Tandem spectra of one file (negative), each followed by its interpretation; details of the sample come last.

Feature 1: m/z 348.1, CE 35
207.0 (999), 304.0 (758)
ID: Tentatively Ampicillin, CC1(C)SC2C(NC(=O)C(N)c3ccccc3)C(=O)N2C1C(=O)O or a related isomer (C16H19N3O4S, [M-H]-). This scan alone may not settle the call. Observed at 35.5 min.
Ranked candidates for C16H19N3O4S [M-H]-: Ampicillin, CC1(C)SC2C(NC(=O)C(N)c3ccccc3)C(=O)N2C1C(=O)O 0.56; CC1(C)SC2CN(NC(=O)Cc3ccccc3)C(=O)N2C1C(=O)O 0.03; CC1(C(=O)O)CSC2C(NC(=O)C(N)c3ccccc3)C(=O)N2C1 0.03; other 0.38

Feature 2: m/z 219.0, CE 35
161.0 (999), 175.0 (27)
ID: Ion formula probably C8H5Cl2O3-. Observed at 35.5 min.

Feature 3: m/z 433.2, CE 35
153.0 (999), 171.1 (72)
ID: Ion formula probably C21H38O7P-. This scan alone may not settle the call. Observed at 35.5 min.

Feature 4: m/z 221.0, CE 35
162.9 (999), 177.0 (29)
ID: Composition C8H5Cl2O3-; not identified further. What was isolated is the M+2 isotope of that ion. Observed at 35.5 min.

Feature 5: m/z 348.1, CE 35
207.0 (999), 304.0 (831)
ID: Tentatively Ampicillin, CC1(C)SC2C(NC(=O)C(N)c3ccccc3)C(=O)N2C1C(=O)O or a related isomer (C16H19N3O4S, [M-H]-). This scan alone may not settle the call. Observed at 35.5 min.
Ranked candidates for C16H19N3O4S [M-H]-: Ampicillin, CC1(C)SC2C(NC(=O)C(N)c3ccccc3)C(=O)N2C1C(=O)O 0.56; CC1(C)SC2CN(NC(=O)Cc3ccccc3)C(=O)N2C1C(=O)O 0.03; CC1(C(=O)O)CSC2C(NC(=O)C(N)c3ccccc3)C(=O)N2C1 0.03; other 0.38

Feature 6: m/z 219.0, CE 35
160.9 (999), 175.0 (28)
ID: Ion formula probably C8H5Cl2O3-. Observed at 35.5 min.

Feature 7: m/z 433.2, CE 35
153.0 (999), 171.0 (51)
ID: Ion formula probably C21H38O7P-. This scan alone may not settle the call. Observed at 35.5 min.

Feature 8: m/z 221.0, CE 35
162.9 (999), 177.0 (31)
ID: Composition C8H5Cl2O3-; not identified further. What was isolated is the M+2 isotope of that ion. Observed at 35.5 min.

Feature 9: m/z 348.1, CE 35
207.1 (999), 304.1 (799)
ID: Ion formula probably C16H18N3O4S-. This scan alone may not settle the call. Observed at 35.5 min.

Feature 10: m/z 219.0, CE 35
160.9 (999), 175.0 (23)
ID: Ion formula probably C8H5Cl2O3-. Observed at 35.5 min.

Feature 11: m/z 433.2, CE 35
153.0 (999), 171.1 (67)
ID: Ion formula probably C21H38O7P-. This scan alone may not settle the call. Observed at 35.5 min.

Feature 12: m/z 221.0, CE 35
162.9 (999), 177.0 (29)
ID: Ion formula probably C8H5Cl2O3-. What was isolated is the M+2 isotope of that ion. Observed at 35.5 min.

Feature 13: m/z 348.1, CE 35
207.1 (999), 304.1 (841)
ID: Ion formula probably C16H18N3O4S-. This scan alone may not settle the call. Observed at 35.6 min.

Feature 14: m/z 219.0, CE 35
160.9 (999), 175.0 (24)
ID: Ion formula probably C8H5Cl2O3-. Observed at 35.6 min.

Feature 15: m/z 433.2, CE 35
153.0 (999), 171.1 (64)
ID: Ion formula probably C21H38O7P-. This scan alone may not settle the call. Observed at 35.6 min.

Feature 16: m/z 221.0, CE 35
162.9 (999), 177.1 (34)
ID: Composition C8H5Cl2O3-; not identified further. What was isolated is the M+2 isotope of that ion. Observed at 35.6 min.

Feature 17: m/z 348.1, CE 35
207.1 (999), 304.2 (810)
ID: Tentatively Ampicillin, CC1(C)SC2C(NC(=O)C(N)c3ccccc3)C(=O)N2C1C(=O)O or a related isomer (C16H19N3O4S, [M-H]-). This scan alone may not settle the call. Observed at 35.6 min.
Ranked candidates for C16H19N3O4S [M-H]-: Ampicillin, CC1(C)SC2C(NC(=O)C(N)c3ccccc3)C(=O)N2C1C(=O)O 0.56; CC1(C)SC2CN(NC(=O)Cc3ccccc3)C(=O)N2C1C(=O)O 0.03; CC1(C(=O)O)CSC2C(NC(=O)C(N)c3ccccc3)C(=O)N2C1 0.03; other 0.38

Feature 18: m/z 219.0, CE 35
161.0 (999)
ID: Ion formula probably C8H5Cl2O3-. This scan alone may not settle the call. Observed at 35.6 min.

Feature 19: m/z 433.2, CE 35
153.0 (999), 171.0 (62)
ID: Tentatively the lipid LPA 18:2 (C21H39O7P, [M-H]-). This scan alone may not settle the call. Observed at 35.6 min.

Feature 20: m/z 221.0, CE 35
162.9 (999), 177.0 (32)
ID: Ion formula probably C8H5Cl2O3-. What was isolated is the M+2 isotope of that ion. Observed at 35.6 min.

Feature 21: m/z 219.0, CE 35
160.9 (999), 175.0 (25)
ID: Ion formula probably C8H5Cl2O3-. Observed at 35.6 min.

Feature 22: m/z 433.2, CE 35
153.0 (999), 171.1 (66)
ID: Ion formula probably C21H38O7P-. This scan alone may not settle the call. Observed at 35.6 min.

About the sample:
Listed for the study as a whole: Jatropha curcas, blank sample
Mass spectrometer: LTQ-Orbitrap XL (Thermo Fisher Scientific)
This injection: dev stage: stage 1 (female flower-buds); isolate: KDRI2022_SE15_JC0001; organism: Jatropha curcas; tissue: fruit
Study: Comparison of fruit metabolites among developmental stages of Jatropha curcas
